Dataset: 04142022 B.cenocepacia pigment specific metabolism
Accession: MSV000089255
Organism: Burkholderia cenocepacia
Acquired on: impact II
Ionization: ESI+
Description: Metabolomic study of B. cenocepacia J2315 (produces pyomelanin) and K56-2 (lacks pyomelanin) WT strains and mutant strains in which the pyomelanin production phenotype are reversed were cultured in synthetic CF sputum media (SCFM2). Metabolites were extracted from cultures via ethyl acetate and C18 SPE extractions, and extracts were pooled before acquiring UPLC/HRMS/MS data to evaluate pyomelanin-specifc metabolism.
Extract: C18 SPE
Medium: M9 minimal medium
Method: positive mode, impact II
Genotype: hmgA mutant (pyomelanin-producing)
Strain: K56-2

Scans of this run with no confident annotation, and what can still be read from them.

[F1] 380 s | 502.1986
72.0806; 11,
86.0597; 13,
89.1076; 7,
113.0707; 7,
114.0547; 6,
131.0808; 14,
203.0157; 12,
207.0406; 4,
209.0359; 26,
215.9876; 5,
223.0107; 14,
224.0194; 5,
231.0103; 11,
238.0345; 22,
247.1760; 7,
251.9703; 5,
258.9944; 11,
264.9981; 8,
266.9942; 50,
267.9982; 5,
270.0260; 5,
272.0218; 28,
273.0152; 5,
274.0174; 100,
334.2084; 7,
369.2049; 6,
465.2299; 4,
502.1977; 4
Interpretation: By mass alone: 114.0547 C5H8NO2+, 113.0707 C5H9N2O+, 89.1076 C4H13N2+, 86.0597 C4H8NO+, 72.0806 C4H10N+.

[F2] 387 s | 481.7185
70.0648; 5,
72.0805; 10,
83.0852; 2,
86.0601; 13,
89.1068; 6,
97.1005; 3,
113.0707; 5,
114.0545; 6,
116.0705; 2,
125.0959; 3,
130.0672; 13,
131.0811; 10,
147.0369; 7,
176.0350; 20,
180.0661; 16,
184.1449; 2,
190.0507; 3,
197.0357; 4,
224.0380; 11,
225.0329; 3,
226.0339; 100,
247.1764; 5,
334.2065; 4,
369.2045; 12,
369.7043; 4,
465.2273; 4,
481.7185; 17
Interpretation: By mass alone: 113.0707 C5H9N2O+, 89.1068 C4H13N2+, 86.0601 C4H8NO+, 72.0805 C4H10N+, 70.0648 C4H8N+.

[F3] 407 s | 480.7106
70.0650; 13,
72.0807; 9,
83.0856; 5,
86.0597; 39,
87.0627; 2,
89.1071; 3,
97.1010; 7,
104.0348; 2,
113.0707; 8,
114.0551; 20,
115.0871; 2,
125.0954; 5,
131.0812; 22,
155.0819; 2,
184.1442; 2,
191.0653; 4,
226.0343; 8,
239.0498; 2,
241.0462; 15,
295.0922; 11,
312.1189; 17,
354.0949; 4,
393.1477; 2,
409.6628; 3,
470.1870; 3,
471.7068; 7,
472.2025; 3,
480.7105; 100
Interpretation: By mass alone: 115.0871 C5H11N2O+, 114.0551 C5H8NO2+, 113.0707 C5H9N2O+, 97.1010 C7H13+, 89.1071 C4H13N2+, 86.0597 C4H8NO+, 83.0856 C6H11+, 72.0807 C4H10N+, 70.0650 C4H8N+. Often a marker: 70.0650 (proline immonium); isomers are possible.

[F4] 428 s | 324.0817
69.0334; 4 [C4H5O+],
87.0443; 3,
142.0797; 2,
188.0470; 7,
200.0456; 2,
202.0621; 5,
210.1043; 3,
214.0627; 4,
223.0204; 2,
227.0706; 5,
228.0772; 19,
229.0853; 3,
235.0219; 2,
237.0387; 5 [C12H10FO2S+],
238.0447; 14,
248.0296; 2,
250.0459; 6,
256.0732; 6,
257.0789; 4,
263.0531; 25,
278.0764; 21 [C13H13FN3OS+],
291.0484; 6,
304.0742; 4 [C14H14N3O3S+],
305.0693; 3,
306.0709; 68 [C14H13FN3O2S+],
307.0732; 5,
322.0849; 6,
324.0817; 100 [C14H15FN3O3S+ precursor]
Interpretation: Ion formula probably C14H15FN3O3S+.

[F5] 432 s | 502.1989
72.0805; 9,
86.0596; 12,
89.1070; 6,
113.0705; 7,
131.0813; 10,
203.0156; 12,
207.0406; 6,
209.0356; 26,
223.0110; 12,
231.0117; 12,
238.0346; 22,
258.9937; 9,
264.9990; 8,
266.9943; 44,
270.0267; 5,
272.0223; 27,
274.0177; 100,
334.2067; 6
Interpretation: By mass alone: 89.1070 C4H13N2+, 86.0596 C4H8NO+, 72.0805 C4H10N+.

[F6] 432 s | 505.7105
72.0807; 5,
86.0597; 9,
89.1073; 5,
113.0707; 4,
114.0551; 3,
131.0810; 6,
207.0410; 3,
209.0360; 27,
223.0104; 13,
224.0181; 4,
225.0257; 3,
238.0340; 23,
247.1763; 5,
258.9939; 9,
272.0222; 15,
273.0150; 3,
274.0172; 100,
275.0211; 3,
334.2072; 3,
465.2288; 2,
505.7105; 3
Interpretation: By mass alone: 86.0597 C4H8NO+, 72.0807 C4H10N+.

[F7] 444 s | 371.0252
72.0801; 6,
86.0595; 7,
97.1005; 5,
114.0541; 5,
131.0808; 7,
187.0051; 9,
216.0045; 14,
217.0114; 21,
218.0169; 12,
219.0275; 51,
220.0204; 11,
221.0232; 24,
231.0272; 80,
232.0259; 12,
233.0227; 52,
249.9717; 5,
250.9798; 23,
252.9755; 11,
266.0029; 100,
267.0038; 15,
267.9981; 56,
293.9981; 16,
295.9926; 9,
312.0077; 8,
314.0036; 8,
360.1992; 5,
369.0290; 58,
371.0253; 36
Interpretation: By mass alone: 97.1005 C7H13+, 86.0595 C4H8NO+, 72.0801 C4H10N+.

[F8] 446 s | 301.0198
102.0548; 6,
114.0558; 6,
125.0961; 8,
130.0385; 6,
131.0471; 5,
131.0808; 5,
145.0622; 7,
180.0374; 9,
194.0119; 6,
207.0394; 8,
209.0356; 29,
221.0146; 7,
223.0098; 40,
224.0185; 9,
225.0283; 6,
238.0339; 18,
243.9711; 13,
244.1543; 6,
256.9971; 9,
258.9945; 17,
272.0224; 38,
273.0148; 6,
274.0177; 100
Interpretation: No confident match or formula.

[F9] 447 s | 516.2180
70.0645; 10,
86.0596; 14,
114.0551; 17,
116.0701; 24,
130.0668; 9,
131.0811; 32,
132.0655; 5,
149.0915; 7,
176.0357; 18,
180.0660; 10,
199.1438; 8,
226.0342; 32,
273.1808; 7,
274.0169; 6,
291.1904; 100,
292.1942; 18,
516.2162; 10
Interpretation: By mass alone: 149.0915 C5H13N2O3+, 116.0701 C5H10NO2+, 114.0551 C5H8NO2+, 86.0596 C4H8NO+, 70.0645 C4H8N+.

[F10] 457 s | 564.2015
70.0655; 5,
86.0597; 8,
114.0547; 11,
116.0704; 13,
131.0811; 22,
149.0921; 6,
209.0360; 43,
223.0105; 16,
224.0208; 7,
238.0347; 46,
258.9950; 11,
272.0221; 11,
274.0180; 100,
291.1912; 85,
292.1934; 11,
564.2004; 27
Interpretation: By mass alone: 116.0704 C5H10NO2+, 114.0547 C5H8NO2+, 86.0597 C4H8NO+, 70.0655 C4H8N+.

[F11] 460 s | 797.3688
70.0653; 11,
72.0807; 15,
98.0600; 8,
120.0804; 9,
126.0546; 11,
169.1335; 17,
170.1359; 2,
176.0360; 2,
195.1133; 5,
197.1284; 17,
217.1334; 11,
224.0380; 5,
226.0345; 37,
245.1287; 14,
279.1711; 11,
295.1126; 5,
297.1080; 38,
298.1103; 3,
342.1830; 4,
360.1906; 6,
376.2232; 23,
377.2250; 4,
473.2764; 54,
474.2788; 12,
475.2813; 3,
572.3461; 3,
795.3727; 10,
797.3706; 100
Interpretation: By mass alone: 72.0807 C4H10N+, 70.0653 C4H8N+. Often a marker: 70.0653 (proline immonium); isomers are possible.

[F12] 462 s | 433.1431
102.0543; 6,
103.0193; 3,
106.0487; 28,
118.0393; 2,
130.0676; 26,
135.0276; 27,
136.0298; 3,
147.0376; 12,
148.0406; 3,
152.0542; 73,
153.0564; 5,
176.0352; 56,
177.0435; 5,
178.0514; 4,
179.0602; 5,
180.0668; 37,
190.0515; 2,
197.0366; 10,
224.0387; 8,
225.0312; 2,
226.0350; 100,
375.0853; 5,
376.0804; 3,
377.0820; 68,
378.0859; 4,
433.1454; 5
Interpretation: Mass differences fit C4H8 to 377.0820. By mass alone: 106.0487 C3H8NO3+, 102.0543 C4H8NO2+. Tentative formulas, best first: C15H26N2NaO11+ (score 0.32, explains 89%); C21H25N2O6S+ (score 0.09, explains 91%).

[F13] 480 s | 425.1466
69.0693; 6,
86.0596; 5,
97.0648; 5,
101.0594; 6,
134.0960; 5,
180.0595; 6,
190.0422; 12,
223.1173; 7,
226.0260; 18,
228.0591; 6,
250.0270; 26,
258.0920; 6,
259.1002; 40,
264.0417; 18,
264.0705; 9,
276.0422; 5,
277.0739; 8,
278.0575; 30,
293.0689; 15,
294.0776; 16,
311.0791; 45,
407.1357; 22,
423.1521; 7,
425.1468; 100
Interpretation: Mass differences fit H2O to 407.1357. By mass alone: 86.0596 C4H8NO+, 69.0693 C5H9+.

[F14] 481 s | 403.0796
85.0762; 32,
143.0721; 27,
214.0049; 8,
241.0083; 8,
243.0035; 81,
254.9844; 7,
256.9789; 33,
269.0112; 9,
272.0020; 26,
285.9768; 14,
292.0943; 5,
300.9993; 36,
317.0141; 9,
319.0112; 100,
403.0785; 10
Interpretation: By mass alone: 85.0762 C4H9N2+. Tentative formulas, best first: C15H19N2O9S+ (score 0.45, explains 97%).

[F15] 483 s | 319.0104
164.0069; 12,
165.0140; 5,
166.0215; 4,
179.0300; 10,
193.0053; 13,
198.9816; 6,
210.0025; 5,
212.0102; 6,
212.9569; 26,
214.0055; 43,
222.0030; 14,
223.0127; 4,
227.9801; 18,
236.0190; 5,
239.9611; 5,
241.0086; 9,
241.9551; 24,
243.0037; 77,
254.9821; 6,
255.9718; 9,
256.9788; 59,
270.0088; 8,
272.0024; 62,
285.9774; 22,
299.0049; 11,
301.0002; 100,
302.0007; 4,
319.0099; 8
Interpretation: Mass differences fit H2O to 301.0002, HF to 299.0049. Tentative formulas, best first: C13H7F3KN2O2+ (score 0.43, explains 84%).

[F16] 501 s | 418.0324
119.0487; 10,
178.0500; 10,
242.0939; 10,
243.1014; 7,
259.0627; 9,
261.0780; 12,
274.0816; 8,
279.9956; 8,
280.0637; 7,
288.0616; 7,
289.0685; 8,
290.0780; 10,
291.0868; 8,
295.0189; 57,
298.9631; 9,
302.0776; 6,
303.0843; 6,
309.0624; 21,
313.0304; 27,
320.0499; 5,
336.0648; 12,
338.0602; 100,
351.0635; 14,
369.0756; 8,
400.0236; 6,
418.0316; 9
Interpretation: Tentative formulas, best first: C20H17ClNO3S2+ (score 0.12, explains 96%).

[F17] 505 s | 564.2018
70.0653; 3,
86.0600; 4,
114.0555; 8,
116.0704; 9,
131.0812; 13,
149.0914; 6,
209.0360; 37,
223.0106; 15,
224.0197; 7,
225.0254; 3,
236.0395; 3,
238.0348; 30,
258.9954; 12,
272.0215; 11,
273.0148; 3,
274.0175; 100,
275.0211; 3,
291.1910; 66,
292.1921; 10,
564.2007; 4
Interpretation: By mass alone: 149.0914 C5H13N2O3+, 116.0704 C5H10NO2+, 114.0555 C5H8NO2+.

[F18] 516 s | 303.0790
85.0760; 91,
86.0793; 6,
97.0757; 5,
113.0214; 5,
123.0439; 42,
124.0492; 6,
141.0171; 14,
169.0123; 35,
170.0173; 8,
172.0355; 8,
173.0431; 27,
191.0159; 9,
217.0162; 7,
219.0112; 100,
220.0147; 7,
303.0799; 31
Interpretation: By mass alone: 97.0757 C5H9N2+, 85.0760 C4H9N2+. Tentative formulas, best first: C9H16N2NaO8+ (score 0.16, explains 88%).

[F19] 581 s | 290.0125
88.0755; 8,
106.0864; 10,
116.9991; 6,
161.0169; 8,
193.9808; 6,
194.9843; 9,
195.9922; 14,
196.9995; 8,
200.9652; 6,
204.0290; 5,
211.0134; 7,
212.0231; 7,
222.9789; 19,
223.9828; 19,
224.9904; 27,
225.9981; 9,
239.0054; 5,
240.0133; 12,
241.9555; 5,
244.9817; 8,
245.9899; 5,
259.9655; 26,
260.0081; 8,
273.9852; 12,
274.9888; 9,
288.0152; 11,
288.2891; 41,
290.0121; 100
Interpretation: Mass differences fit CH2O2 + H2O to 225.9981. By mass alone: 88.0755 C4H10NO+.
